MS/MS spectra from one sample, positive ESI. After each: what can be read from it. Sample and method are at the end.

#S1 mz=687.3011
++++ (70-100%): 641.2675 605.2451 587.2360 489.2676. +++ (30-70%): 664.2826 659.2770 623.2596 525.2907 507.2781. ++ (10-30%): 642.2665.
Formula: undetermined. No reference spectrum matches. RT = 4.7 min

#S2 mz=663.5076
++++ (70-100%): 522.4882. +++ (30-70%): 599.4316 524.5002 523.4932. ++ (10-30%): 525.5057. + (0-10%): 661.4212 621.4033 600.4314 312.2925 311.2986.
Likely the lipid PE-Cer 33:1;O3 (C35H71N2O7P, [M+H]+). Estimated probability 0.71. RT = 9.0 min.
Peak assignments: 524.5002 C33H66NO3+; 600.4314 C33H63NO6P+ loss of C2H9NO

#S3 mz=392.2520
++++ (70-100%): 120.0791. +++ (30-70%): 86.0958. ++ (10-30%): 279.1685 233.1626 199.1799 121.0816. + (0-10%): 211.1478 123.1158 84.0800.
[M+H]+ of C21H33N3O4; a weak lead is Phe-Leu-Ile, CCC(C)C(NC(=O)C(CC(C)C)NC(=O)C(N)Cc1ccccc1)C(=O)O or something close to it. Class: Polypeptides. Estimated probability 0.52. RT = 3.6 min.
Peak assignments: 84.0800 C5H10N+; 86.0958 C5H12N+; 120.0791 C8H10N+; 123.1158 C9H15+; 199.1799 C11H23N2O+; 211.1478 C16H19+; 233.1626 C14H21N2O+; 279.1685 C15H23N2O3+

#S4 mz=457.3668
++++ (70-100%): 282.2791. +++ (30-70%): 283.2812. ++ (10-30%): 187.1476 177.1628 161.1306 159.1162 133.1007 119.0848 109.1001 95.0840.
C30H49O3+; most likely C30H48O3 as [M+H]+. No structure assigned. Estimated probability 0.71. RT = 6.2 min.
Peak assignments: 95.0840 C7H11+; 109.1001 C8H13+; 119.0848 C9H11+; 133.1007 C10H13+; 159.1162 C12H15+; 161.1306 C12H17+; 177.1628 C13H21+; 187.1476 C14H19+

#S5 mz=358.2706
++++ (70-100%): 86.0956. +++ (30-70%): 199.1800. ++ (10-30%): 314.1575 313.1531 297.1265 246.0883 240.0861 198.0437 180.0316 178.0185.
Best ion formula, uncertain: C18H36N3O4+. Estimated probability 0.56. RT = 3.4 min.
Chance of each structure for C18H35N3O4 [M+H]+: Leu-leu-leu, CC(C)CC(N)C(=O)NC(CC(C)C)C(=O)NC(CC(C)C)C(=O)O 21%; Ile-Ile-Ile, CCC(C)C(N)C(=O)NC(C(=O)NC(C(=O)O)C(C)CC)C(C)CC 10%; Ile-Leu-Leu, CCC(C)C(N)C(=O)NC(CC(C)C)C(=O)NC(CC(C)C)C(=O)O 5%; Leu-Ile-Ile, CCC(C)C(NC(=O)C(NC(=O)C(N)CC(C)C)C(C)CC)C(=O)O 4%; none of these 60%
Peak assignments: 86.0956 C5H12N+; 199.1800 C11H23N2O+

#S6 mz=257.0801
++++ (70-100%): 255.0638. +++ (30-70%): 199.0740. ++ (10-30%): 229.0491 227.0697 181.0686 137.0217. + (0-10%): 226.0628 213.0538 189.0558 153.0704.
[M+H]+ of C15H12O4, probably Dihydrodaidzein, O=C1c2ccc(O)cc2OCC1c1ccc(O)cc1. RT = 3.9 min

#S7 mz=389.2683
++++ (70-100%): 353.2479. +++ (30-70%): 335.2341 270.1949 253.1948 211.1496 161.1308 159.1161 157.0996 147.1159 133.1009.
The ion is C24H37O4+. Estimated probability 0.99. RT = 4.1 min.
Peak assignments: 133.1009 C10H13+; 147.1159 C11H15+; 157.0996 C12H13+; 159.1161 C12H15+; 161.1308 C12H17+; 253.1948 C19H25+; 270.1949 C19H26O+•; 335.2341 C24H31O+ loss of 3 H2O

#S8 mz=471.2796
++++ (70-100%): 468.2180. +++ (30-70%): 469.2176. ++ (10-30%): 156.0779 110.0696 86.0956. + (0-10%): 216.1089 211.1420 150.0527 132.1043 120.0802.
The ion is C22H39N4O7+. This scan alone may not settle the call. Some main peaks are unassigned, so the spectrum may be mixed. RT = 3.7 min

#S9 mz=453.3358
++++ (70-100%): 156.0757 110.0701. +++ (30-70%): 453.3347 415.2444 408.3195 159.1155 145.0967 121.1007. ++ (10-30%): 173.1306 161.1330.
Best ion formula, uncertain: C30H45O3+. RT = 4.5 min

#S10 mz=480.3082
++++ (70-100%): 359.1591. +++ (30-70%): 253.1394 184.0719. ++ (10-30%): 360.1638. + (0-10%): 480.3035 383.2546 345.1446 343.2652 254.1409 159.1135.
The ion is C23H47NO7P+. This scan alone may not settle the call. Some main peaks are unassigned, so the spectrum may be mixed. RT = 4.6 min

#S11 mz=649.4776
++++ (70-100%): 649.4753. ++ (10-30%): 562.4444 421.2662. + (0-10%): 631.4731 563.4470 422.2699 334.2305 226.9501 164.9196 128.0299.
C35H66N2NaO7+; most likely C35H66N2O7 as [M+Na]+. No structure assigned. This scan alone may not settle the call. Estimated probability 0.89. RT = 9.7 min.
Chance of each structure for C35H66N2O7 [M+Na]+: NAGlySer 14:0/16:0, CCCCCCCCCCCCCC(=O)OC(CCCCCCCC)CCCCCCC(=O)NCC(=O)NC(CO)C(=O)O 12%; CC(C)CCCCCCCCCCC(=O)OC(CCCCCCCCCCC(C)C)CC(=O)NCC(=O)NC(CO)C(=O)O (in silico) 6%; CCCCCCCCCCCCCC(=O)OC(CCCCCCCCCCCCC)CC(=O)NCC(=O)NC(CO)C(=O)O (in silico) 4%; none of these 78%
Peak assignments: 128.0299 C3H7NNaO3+; 334.2305 C18H33NNaO3+; 421.2662 C21H38N2NaO5+; 649.4753 precursor

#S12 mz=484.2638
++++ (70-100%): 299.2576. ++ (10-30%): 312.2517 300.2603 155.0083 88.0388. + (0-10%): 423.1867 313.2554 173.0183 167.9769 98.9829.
Likely the lipid LPS 15:0 (C21H42NO9P, [M+H]+). Estimated probability 0.72. RT = 6.0 min.
Peak assignments: 88.0388 C3H6NO2+; 98.9829 H4O4P+; 155.0083 C3H8O5P+; 299.2576 C18H35O3+; 312.2517 C18H34NO3+

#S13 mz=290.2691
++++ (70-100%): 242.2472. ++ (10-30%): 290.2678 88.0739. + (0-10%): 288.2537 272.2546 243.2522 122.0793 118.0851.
C16H36NO3+; most likely C16H35NO3 as [M+H]+. No structure assigned. Class: Organonitrogen compounds. Estimated probability 0.81. RT = 5.2 min.
Chance of each structure for C16H35NO3 [M+H]+: N,N-bis(2-hydroxyethyl)dodecan-1-amine oxide, CCCCCCCCCCCC[N+]([O-])(CCO)CCO 46%; none of these 54%
Peak assignments: 88.0739 C4H10NO+; 118.0851 C5H12NO2+; 122.0793 C4H12NO3+; 242.2472 C15H32NO+ loss of CH4O2; 272.2546 C16H34NO2+ loss of H2O; 290.2678 precursor

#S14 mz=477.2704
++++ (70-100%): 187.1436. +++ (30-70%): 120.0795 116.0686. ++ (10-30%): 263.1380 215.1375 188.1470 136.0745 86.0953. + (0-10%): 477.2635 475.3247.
C24H37N4O6+; most likely C24H36N4O6 as [M+H]+. No structure assigned. Estimated probability 0.89. RT = 3.4 min.
Chance of each structure for C24H36N4O6 [M+H]+: CCC(C)C(NC(=O)C(N)C(C)O)C(=O)NC(Cc1ccccc1)C(=O)N1CCCC1C(=O)O (in silico) 13%; CC(C)CC(NC(=O)C(N)C(C)O)C(=O)NC(Cc1ccccc1)C(=O)N1CCCC1C(=O)O (in silico) 8%; none of these 79%
Peak assignments: 86.0953 C5H12N+; 120.0795 C8H10N+; 136.0745 C8H10NO+; 187.1436 C9H19N2O2+; 215.1375 C10H19N2O3+; 263.1380 C14H19N2O3+; 477.2635 precursor

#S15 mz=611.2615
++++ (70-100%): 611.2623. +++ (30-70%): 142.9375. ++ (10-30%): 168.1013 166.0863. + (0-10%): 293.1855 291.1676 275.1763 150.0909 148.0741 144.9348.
Fragments with one fitting formula: 166.0863 C9H12NO2+, 150.0909 C9H12NO+. Formula: undetermined. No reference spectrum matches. RT = 4.7 min

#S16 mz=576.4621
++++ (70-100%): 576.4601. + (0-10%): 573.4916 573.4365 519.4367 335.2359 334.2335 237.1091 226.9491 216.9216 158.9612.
Best ion formula, uncertain: C35H62NO5+. RT = 10.2 min

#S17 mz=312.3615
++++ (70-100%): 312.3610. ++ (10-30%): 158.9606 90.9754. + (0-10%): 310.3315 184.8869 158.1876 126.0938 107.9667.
Best ion formula, uncertain: C21H46N+. RT = 12.1 min

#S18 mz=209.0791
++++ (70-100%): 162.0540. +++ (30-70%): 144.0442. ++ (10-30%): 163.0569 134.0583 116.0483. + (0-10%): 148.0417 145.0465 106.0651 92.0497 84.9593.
Fragments with one fitting formula: 116.0483 C8H6N+, 106.0651 C7H8N+, 92.0497 C6H6N+. Formula: undetermined. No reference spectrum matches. RT = 1.5 min

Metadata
Organism or sample type: Mus musculus
Acquired on: maXis
Study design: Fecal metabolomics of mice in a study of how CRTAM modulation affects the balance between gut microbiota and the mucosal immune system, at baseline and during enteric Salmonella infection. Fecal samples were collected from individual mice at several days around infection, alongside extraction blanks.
This injection: material: feces; extract: 50% methanol; method: C18 reverse phase, positive ESI, Bruker maXis Impact; treatment: Salmonella infection; sex: female; health: healthy; time: day 10
Study: SEED - Mouse Fecal Samples
Tags: mouse, fecal, CMI, SEED
